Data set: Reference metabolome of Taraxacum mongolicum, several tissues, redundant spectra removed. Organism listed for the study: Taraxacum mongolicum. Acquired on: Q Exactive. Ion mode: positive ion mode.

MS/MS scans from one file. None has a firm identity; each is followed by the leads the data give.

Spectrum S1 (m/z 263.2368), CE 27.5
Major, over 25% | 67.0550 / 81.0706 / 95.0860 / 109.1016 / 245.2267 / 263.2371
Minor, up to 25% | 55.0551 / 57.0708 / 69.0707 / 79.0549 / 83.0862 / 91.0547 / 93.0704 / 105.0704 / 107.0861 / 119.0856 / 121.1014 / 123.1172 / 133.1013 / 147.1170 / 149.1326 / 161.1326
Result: Ion formula C18H31O+; adduct and structure open. Class: Fatty Acyls.
Peak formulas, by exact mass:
  m/z 263.2371 C18H31O+ (precursor)
  m/z 245.2267 C18H29+ (loss of H2O)
  m/z 161.1326 C12H17+
  m/z 149.1326 C11H17+
  m/z 147.1170 C11H15+
  m/z 133.1013 C10H13+
  m/z 123.1172 C9H15+
  m/z 121.1014 C9H13+
  m/z 119.0856 C9H11+
  m/z 109.1016 C8H13+
  m/z 107.0861 C8H11+
  m/z 105.0704 C8H9+
  m/z 95.0860 C7H11+
  m/z 93.0704 C7H9+
  m/z 91.0547 C7H7+
  m/z 83.0862 C6H11+
  m/z 81.0706 C6H9+
  m/z 79.0549 C6H7+
  m/z 69.0707 C5H9+
  m/z 67.0550 C5H7+
  m/z 57.0708 C4H9+
  m/z 55.0551 C4H7+

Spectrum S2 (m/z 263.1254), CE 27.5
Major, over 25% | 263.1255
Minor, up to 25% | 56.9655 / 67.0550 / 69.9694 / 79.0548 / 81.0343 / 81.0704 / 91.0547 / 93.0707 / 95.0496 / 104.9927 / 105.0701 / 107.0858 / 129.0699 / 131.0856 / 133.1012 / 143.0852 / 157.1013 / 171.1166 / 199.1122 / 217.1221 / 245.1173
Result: Small ions: 133.1012 C10H13+, 107.0858 C8H11+, 105.0701 C8H9+, 95.0496 C6H7O+, 91.0547 C7H7+, 81.0704 C6H9+, 79.0548 C6H7+.

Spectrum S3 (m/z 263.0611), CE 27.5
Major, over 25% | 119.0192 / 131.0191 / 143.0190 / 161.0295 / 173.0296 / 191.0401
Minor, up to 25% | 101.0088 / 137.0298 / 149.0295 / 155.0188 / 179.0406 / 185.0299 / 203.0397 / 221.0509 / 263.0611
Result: Losses from the precursor: C5H8O4 to 131.0191, C6H10O5 to 101.0088.

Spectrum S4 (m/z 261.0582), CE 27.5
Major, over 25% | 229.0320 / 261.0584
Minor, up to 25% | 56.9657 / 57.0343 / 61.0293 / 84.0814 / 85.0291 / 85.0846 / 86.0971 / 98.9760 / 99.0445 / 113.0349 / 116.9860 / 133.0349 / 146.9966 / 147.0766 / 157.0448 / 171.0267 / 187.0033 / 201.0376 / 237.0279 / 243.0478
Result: Losses from the precursor: H2O to 243.0478, CH4O to 229.0320, C2H4O2 to 201.0376. Small ions: 113.0349 C4H5N2O2+, 99.0445 C5H7O2+.

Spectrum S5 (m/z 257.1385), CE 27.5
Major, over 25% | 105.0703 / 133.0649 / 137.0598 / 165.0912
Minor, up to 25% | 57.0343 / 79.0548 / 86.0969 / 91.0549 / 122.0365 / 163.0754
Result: Tentatively 2-[4-(3-Hydroxypropyl)-2-methoxyphenoxy]-1,3-propanediol, COc1cc(CCCO)ccc1OC(CO)CO (C13H20O5, [M+H]+).
Peak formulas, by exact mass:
  m/z 165.0912 C10H13O2+ (loss of C3H8O3)
  m/z 163.0754 C10H11O2+ (loss of C3H10O3)
  m/z 137.0598 C8H9O2+
  m/z 133.0649 C9H9O+
  m/z 105.0703 C8H9+
  m/z 91.0549 C7H7+
  m/z 79.0548 C6H7+
  m/z 57.0343 C3H5O+
Ranked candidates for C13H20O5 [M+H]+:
  2-[4-(3-Hydroxypropyl)-2-methoxyphenoxy]-1,3-propanediol, COc1cc(CCCO)ccc1OC(CO)CO: 0.62
  something else: 0.38

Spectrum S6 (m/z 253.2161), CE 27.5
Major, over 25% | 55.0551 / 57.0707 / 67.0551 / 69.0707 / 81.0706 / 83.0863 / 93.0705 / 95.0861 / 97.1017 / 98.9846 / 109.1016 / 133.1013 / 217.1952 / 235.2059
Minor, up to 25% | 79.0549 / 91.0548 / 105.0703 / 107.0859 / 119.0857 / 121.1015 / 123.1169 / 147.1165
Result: Ion formula C16H29O2+; adduct and structure open.
Peak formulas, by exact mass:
  m/z 235.2059 C16H27O+ (loss of H2O)
  m/z 217.1952 C16H25+ (loss of 2 H2O)
  m/z 133.1013 C10H13+
  m/z 123.1169 C9H15+
  m/z 121.1015 C9H13+
  m/z 119.0857 C9H11+
  m/z 109.1016 C8H13+
  m/z 107.0859 C8H11+
  m/z 105.0703 C8H9+
  m/z 97.1017 C7H13+
  m/z 95.0861 C7H11+
  m/z 93.0705 C7H9+
  m/z 91.0548 C7H7+
  m/z 83.0863 C6H11+
  m/z 81.0706 C6H9+
  m/z 79.0549 C6H7+
  m/z 69.0707 C5H9+
  m/z 67.0551 C5H7+
  m/z 57.0707 C4H9+
  m/z 55.0551 C4H7+

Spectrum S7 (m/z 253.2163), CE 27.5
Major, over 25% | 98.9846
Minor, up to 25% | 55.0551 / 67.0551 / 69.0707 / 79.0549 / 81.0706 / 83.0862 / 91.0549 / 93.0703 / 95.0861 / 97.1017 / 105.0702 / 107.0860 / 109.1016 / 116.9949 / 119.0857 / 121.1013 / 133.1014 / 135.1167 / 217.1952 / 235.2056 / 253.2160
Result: Ion formula C16H29O2+; adduct and structure open. Some main peaks are unassigned, so the spectrum may be mixed.

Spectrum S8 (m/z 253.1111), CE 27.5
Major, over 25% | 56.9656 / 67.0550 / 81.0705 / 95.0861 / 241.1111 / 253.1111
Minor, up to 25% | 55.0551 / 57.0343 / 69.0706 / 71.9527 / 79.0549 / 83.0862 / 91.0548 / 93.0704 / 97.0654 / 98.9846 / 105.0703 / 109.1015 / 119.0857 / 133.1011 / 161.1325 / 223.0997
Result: Small ions: 161.1325 C12H17+, 133.1011 C10H13+, 119.0857 C9H11+, 109.1015 C8H13+, 105.0703 C8H9+, 97.0654 C6H9O+, 95.0861 C7H11+, 93.0704 C7H9+, 91.0548 C7H7+, 81.0705 C6H9+.

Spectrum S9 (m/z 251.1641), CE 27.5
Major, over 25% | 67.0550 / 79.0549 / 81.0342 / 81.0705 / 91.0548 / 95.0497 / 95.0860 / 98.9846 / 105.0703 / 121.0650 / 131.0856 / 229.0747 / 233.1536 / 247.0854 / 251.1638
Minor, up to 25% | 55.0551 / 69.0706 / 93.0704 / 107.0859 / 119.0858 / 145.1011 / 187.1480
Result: Ion formula C15H23O3+; adduct and structure open.
Peak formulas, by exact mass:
  m/z 251.1638 C15H23O3+ (precursor)
  m/z 233.1536 C15H21O2+ (loss of H2O)
  m/z 187.1480 C14H19+ (loss of CH2O2 + H2O)
  m/z 145.1011 C11H13+
  m/z 131.0856 C10H11+
  m/z 121.0650 C8H9O+
  m/z 119.0858 C9H11+
  m/z 107.0859 C8H11+
  m/z 105.0703 C8H9+
  m/z 95.0860 C7H11+
  m/z 95.0497 C6H7O+
  m/z 93.0704 C7H9+
  m/z 91.0548 C7H7+
  m/z 81.0705 C6H9+
  m/z 81.0342 C5H5O+
  m/z 79.0549 C6H7+
  m/z 69.0706 C5H9+
  m/z 67.0550 C5H7+
  m/z 55.0551 C4H7+
Ranked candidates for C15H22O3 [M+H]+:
  11-(furan-2-yl)undec-9-enoic acid, O=C(O)CCCCCCCC=CCc1ccco1: 0.18
  something else: 0.82

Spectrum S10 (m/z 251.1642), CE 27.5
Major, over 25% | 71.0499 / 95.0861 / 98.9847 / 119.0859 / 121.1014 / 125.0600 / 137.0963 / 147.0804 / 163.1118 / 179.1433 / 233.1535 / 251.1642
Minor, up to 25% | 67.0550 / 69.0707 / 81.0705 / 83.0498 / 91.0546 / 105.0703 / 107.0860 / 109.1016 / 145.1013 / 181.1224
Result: Likely formula C15H22O3 ([M+H]+, ion C15H23O3+).
Peak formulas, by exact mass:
  m/z 251.1642 C15H23O3+ (precursor)
  m/z 233.1535 C15H21O2+ (loss of H2O)
  m/z 181.1224 C11H17O2+ (loss of C4H6O)
  m/z 179.1433 C12H19O+ (loss of C3H4O2)
  m/z 163.1118 C11H15O+ (loss of C4H8O2)
  m/z 147.0804 C10H11O+
  m/z 145.1013 C11H13+
  m/z 137.0963 C9H13O+
  m/z 125.0600 C7H9O2+
  m/z 121.1014 C9H13+
  m/z 119.0859 C9H11+
  m/z 109.1016 C8H13+
  m/z 107.0860 C8H11+
  m/z 105.0703 C8H9+
  m/z 95.0861 C7H11+
  m/z 91.0546 C7H7+
  m/z 83.0498 C5H7O+
  m/z 81.0705 C6H9+
  m/z 71.0499 C4H7O+
  m/z 69.0707 C5H9+
  m/z 67.0550 C5H7+

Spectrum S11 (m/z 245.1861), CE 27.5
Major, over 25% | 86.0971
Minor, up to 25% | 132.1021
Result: [M+H]+ of C12H24N2O3; a weak lead is H-Leu-Ile-OH, CCC(C)C(NC(=O)C(N)CC(C)C)C(=O)O or something close to it. Class: Carboxylic acids and derivatives.
Peak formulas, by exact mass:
  m/z 132.1021 C6H14NO2+
  m/z 86.0971 C5H12N+
Ranked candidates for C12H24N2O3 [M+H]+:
  Isoleucylisoleucine, CCC(C)C(N)C(=O)NC(C(=O)O)C(C)CC: 0.06
  Leucylleucine, CC(C)CC(N)C(=O)NC(CC(C)C)C(=O)O: 0.05
  H-Leu-Ile-OH, CCC(C)C(NC(=O)C(N)CC(C)C)C(=O)O: 0.05
  H-Ile-Leu-OH, CCC(C)C(N)C(=O)NC(CC(C)C)C(=O)O: 0.04
  something else: 0.80

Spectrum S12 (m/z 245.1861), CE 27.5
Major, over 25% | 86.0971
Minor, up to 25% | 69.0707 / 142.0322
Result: [M+H]+ of C12H24N2O3; a weak lead is H-Leu-Ile-OH, CCC(C)C(NC(=O)C(N)CC(C)C)C(=O)O or something close to it.
Peak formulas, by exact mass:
  m/z 86.0971 C5H12N+
  m/z 69.0707 C5H9+
Ranked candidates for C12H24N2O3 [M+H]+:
  Isoleucylisoleucine, CCC(C)C(N)C(=O)NC(C(=O)O)C(C)CC: 0.06
  Leucylleucine, CC(C)CC(N)C(=O)NC(CC(C)C)C(=O)O: 0.05
  H-Leu-Ile-OH, CCC(C)C(NC(=O)C(N)CC(C)C)C(=O)O: 0.05
  H-Ile-Leu-OH, CCC(C)C(N)C(=O)NC(CC(C)C)C(=O)O: 0.04
  something else: 0.80

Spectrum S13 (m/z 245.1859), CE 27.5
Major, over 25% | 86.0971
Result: [M+H]+ of C12H24N2O3; a weak lead is Leucylleucine, CC(C)CC(N)C(=O)NC(CC(C)C)C(=O)O or something close to it.
Peak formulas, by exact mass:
  m/z 86.0971 C5H12N+
Ranked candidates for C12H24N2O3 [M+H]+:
  Leucylleucine, CC(C)CC(N)C(=O)NC(CC(C)C)C(=O)O: 0.53
  H-Leu-Ile-OH, CCC(C)C(NC(=O)C(N)CC(C)C)C(=O)O: 0.07
  H-Ile-Leu-OH, CCC(C)C(N)C(=O)NC(CC(C)C)C(=O)O: 0.04
  something else: 0.36

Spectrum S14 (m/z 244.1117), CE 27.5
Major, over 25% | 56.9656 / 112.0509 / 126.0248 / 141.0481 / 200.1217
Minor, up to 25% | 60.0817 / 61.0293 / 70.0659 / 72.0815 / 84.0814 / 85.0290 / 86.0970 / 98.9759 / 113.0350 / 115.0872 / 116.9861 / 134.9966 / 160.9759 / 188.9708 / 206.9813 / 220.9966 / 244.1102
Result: Likely S-methyl-ergothioneine, CSc1ncc(CC(C(=O)[O-])[N+](C)(C)C)[nH]1 (C10H17N3O2S, [M+H]+).
Peak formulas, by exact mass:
  m/z 244.1102 C10H18N3O2S+ (precursor)
  m/z 200.1217 C9H18N3S+ (loss of CO2)
  m/z 141.0481 C6H9N2S+
  m/z 126.0248 C5H6N2S+•
  m/z 115.0872 C5H11N2O+
  m/z 113.0350 C4H5N2O2+
  m/z 112.0509 C4H6N3O+
  m/z 86.0970 C5H12N+
  m/z 85.0290 C4H5O2+
  m/z 84.0814 C5H10N+
  m/z 72.0815 C4H10N+
  m/z 70.0659 C4H8N+
  m/z 61.0293 C2H5O2+
  m/z 60.0817 C3H10N+ protonated trimethylamine
Ranked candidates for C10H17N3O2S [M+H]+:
  S-methyl-ergothioneine, CSc1ncc(CC(C(=O)[O-])[N+](C)(C)C)[nH]1: 0.70
  something else: 0.30

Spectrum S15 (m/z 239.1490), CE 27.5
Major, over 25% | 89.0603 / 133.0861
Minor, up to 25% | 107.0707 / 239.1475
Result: Likely pentaethylene glycol, OCCOCCOCCOCCOCCO (C10H22O6, [M+H]+). Class: Organooxygen compounds.
Peak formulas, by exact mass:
  m/z 239.1475 C10H23O6+ (precursor)
  m/z 133.0861 C6H13O3+ from *CCOCCOCCO
  m/z 107.0707 C4H11O3+ from *OCCOCCO
  m/z 89.0603 C4H9O2+ from *CCOCCO
Ranked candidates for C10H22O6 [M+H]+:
  pentaethylene glycol, OCCOCCOCCOCCOCCO: 0.88
  something else: 0.12

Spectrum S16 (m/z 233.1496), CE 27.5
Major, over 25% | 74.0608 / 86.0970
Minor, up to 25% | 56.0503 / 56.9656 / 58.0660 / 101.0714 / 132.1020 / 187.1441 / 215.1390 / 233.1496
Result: Likely formula C10H20N2O4 ([M+H]+, ion C10H21N2O4+).
Peak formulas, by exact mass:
  m/z 233.1496 C10H21N2O4+ (precursor)
  m/z 215.1390 C10H19N2O3+ (loss of H2O)
  m/z 187.1441 C9H19N2O2+ (loss of CH2O2)
  m/z 132.1020 C6H14NO2+
  m/z 101.0714 C4H9N2O+
  m/z 86.0970 C5H12N+
  m/z 74.0608 C3H8NO+
  m/z 58.0660 C3H8N+
  m/z 56.0503 C3H6N+
Ranked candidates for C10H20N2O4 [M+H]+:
  Threonylleucine, CC(C)CC(NC(=O)C(N)C(C)O)C(=O)O: 0.30
  Thr-Ile, CCC(C)C(NC(=O)C(N)C(C)O)C(=O)O: 0.10
  something else: 0.60

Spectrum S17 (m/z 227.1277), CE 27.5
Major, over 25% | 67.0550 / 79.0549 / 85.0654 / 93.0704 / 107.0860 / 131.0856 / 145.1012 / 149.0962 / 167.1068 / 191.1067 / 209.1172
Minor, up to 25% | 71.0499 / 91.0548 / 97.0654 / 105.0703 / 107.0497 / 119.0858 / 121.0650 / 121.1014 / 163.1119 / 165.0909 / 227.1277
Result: Likely 12-hydroxyjasmonic acid, O=C(O)CC1CCC(=O)C1CC=CCCO (C12H18O4, [M+H]+).
Peak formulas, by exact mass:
  m/z 227.1277 C12H19O4+ (precursor)
  m/z 209.1172 C12H17O3+ (loss of H2O)
  m/z 191.1067 C12H15O2+ (loss of 2 H2O)
  m/z 167.1068 C10H15O2+ from *C1CCC(=O)C1CC=CCCO
  m/z 165.0909 C10H13O2+ (loss of C2H6O2)
  m/z 163.1119 C11H15O+ (loss of CH2O2 + H2O)
  m/z 149.0962 C10H13O+ (loss of C2H6O3)
  m/z 145.1012 C11H13+ (loss of CH6O4)
  m/z 131.0856 C10H11+ (loss of C2H8O4)
  m/z 121.1014 C9H13+
  m/z 121.0650 C8H9O+
  m/z 119.0858 C9H11+
  m/z 107.0860 C8H11+
  m/z 107.0497 C7H7O+
  m/z 105.0703 C8H9+
  m/z 97.0654 C6H9O+
  m/z 93.0704 C7H9+
  m/z 91.0548 C7H7+
  m/z 85.0654 C5H9O+ from *CC=CCCO
  m/z 79.0549 C6H7+
  m/z 71.0499 C4H7O+ from *C=CCCO
  m/z 67.0550 C5H7+
Ranked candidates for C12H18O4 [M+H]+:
  12-hydroxyjasmonic acid, O=C(O)CC1CCC(=O)C1CC=CCCO: 0.88
  5-[2-(5-acetyloxolan-2-yl)ethyl]oxolan-2-one, CC(=O)C1CCC(CCC2CCC(=O)O2)O1: 0.03
  something else: 0.09

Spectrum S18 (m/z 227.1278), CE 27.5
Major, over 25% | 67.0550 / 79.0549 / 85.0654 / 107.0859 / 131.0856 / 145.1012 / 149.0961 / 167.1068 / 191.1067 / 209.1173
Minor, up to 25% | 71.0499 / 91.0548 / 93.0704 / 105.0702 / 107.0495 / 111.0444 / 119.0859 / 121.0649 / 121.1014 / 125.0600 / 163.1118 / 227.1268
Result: Likely 12-hydroxyjasmonic acid, O=C(O)CC1CCC(=O)C1CC=CCCO (C12H18O4, [M+H]+).
Peak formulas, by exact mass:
  m/z 227.1268 C12H19O4+ (precursor)
  m/z 209.1173 C12H17O3+ (loss of H2O)
  m/z 191.1067 C12H15O2+ (loss of 2 H2O)
  m/z 167.1068 C10H15O2+ from *C1CCC(=O)C1CC=CCCO
  m/z 163.1118 C11H15O+ (loss of CH2O2 + H2O)
  m/z 149.0961 C10H13O+ (loss of C2H6O3)
  m/z 145.1012 C11H13+ (loss of CH6O4)
  m/z 131.0856 C10H11+ (loss of C2H8O4)
  m/z 125.0600 C7H9O2+
  m/z 121.1014 C9H13+
  m/z 121.0649 C8H9O+
  m/z 119.0859 C9H11+
  m/z 111.0444 C6H7O2+
  m/z 107.0859 C8H11+
  m/z 107.0495 C7H7O+
  m/z 105.0702 C8H9+
  m/z 93.0704 C7H9+
  m/z 91.0548 C7H7+
  m/z 85.0654 C5H9O+ from *CC=CCCO
  m/z 79.0549 C6H7+
  m/z 71.0499 C4H7O+ from *C=CCCO
  m/z 67.0550 C5H7+
Ranked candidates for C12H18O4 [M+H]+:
  12-hydroxyjasmonic acid, O=C(O)CC1CCC(=O)C1CC=CCCO: 0.88
  5-[2-(5-acetyloxolan-2-yl)ethyl]oxolan-2-one, CC(=O)C1CCC(CCC2CCC(=O)O2)O1: 0.03
  something else: 0.09

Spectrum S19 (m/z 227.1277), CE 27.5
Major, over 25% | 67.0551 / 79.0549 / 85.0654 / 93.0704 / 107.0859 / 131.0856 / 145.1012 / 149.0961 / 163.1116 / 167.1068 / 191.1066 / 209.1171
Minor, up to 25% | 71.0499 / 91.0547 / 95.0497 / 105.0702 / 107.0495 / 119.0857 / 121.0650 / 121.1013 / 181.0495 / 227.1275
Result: Likely 12-hydroxyjasmonic acid, O=C(O)CC1CCC(=O)C1CC=CCCO (C12H18O4, [M+H]+).
Peak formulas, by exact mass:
  m/z 227.1275 C12H19O4+ (precursor)
  m/z 209.1171 C12H17O3+ (loss of H2O)
  m/z 191.1066 C12H15O2+ (loss of 2 H2O)
  m/z 167.1068 C10H15O2+ from *C1CCC(=O)C1CC=CCCO
  m/z 163.1116 C11H15O+ (loss of CH2O2 + H2O)
  m/z 149.0961 C10H13O+ (loss of C2H6O3)
  m/z 145.1012 C11H13+ (loss of CH6O4)
  m/z 131.0856 C10H11+ (loss of C2H8O4)
  m/z 121.1013 C9H13+
  m/z 121.0650 C8H9O+
  m/z 119.0857 C9H11+
  m/z 107.0859 C8H11+
  m/z 107.0495 C7H7O+
  m/z 105.0702 C8H9+
  m/z 95.0497 C6H7O+
  m/z 93.0704 C7H9+
  m/z 91.0547 C7H7+
  m/z 85.0654 C5H9O+ from *CC=CCCO
  m/z 79.0549 C6H7+
  m/z 71.0499 C4H7O+ from *C=CCCO
  m/z 67.0551 C5H7+
Ranked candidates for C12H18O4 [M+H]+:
  12-hydroxyjasmonic acid, O=C(O)CC1CCC(=O)C1CC=CCCO: 0.87
  5-[2-(5-acetyloxolan-2-yl)ethyl]oxolan-2-one, CC(=O)C1CCC(CCC2CCC(=O)O2)O1: 0.03
  something else: 0.10

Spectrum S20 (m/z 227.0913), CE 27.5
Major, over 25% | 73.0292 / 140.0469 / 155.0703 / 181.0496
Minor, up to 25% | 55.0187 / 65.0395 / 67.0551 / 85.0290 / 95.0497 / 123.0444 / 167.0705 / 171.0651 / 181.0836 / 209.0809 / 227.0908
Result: Tentatively COc1cc(C(=O)CCO)cc(OC)c1O (C11H14O5, [M+H]+).
Peak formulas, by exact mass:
  m/z 227.0908 C11H15O5+ (precursor)
  m/z 209.0809 C11H13O4+ (loss of H2O)
  m/z 181.0496 C9H9O4+ (loss of C2H6O)
  m/z 171.0651 C8H11O4+ (loss of C3H4O)
  m/z 167.0705 C9H11O3+ (loss of C2H4O2)
  m/z 155.0703 C8H11O3+ (loss of C3H4O2)
  m/z 140.0469 C7H8O3+•
  m/z 123.0444 C7H7O2+
  m/z 95.0497 C6H7O+
  m/z 85.0290 C4H5O2+
  m/z 73.0292 C3H5O2+
  m/z 67.0551 C5H7+
  m/z 65.0395 C5H5+
  m/z 55.0187 C3H3O+
Ranked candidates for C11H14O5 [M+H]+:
  COc1cc(C(=O)CCO)cc(OC)c1O: 0.67
  something else: 0.33

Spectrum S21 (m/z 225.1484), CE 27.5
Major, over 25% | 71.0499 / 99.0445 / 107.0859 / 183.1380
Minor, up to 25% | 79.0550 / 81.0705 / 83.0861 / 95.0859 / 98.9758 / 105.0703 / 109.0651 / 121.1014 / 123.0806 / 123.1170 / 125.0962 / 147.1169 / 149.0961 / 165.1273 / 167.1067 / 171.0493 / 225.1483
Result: Likely formula C13H20O3 ([M+H]+, ion C13H21O3+).
Peak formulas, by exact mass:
  m/z 225.1483 C13H21O3+ (precursor)
  m/z 183.1380 C11H19O2+ (loss of C2H2O)
  m/z 167.1067 C10H15O2+ (loss of C3H6O)
  m/z 165.1273 C11H17O+ (loss of C2H4O2)
  m/z 149.0961 C10H13O+ (loss of C3H8O2)
  m/z 147.1169 C11H15+ (loss of C2H6O3)
  m/z 125.0962 C8H13O+
  m/z 123.1170 C9H15+
  m/z 123.0806 C8H11O+
  m/z 121.1014 C9H13+
  m/z 109.0651 C7H9O+
  m/z 107.0859 C8H11+
  m/z 105.0703 C8H9+
  m/z 99.0445 C5H7O2+
  m/z 95.0859 C7H11+
  m/z 83.0861 C6H11+
  m/z 81.0705 C6H9+
  m/z 79.0550 C6H7+
  m/z 71.0499 C4H7O+

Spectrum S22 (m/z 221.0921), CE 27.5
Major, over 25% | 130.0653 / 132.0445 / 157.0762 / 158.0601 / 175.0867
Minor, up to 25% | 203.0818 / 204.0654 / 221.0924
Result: Tentatively Oxindolylalanine, NC(CC1C(=O)Nc2ccccc21)C(=O)O (C11H12N2O3, [M+H]+). Class: Indoles and derivatives.
Peak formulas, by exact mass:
  m/z 221.0924 C11H13N2O3+ (precursor)
  m/z 204.0654 C11H10NO3+ (loss of NH3)
  m/z 203.0818 C11H11N2O2+ (loss of H2O)
  m/z 175.0867 C10H11N2O+ (loss of CH2O2)
  m/z 158.0601 C10H8NO+ (loss of CH5NO2)
  m/z 157.0762 C10H9N2+ (loss of CH2O2 + H2O)
  m/z 132.0445 C8H6NO+ (loss of C3H7NO2)
  m/z 130.0653 C9H8N+ (loss of C2H5NO3)
Ranked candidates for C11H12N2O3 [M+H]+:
  Oxindolylalanine, NC(CC1C(=O)Nc2ccccc21)C(=O)O: 0.64
  O=C(O)C1CC2c3ccccc3NOC2N1: 0.04
  2-(3-amino-2-oxo-3,4-dihydro-1H-quinolin-4-yl)acetic acid, NC1C(=O)Nc2ccccc2C1CC(=O)O: 0.04
  O=C(O)C1CC2(O)c3ccccc3NC2N1: 0.03
  something else: 0.25
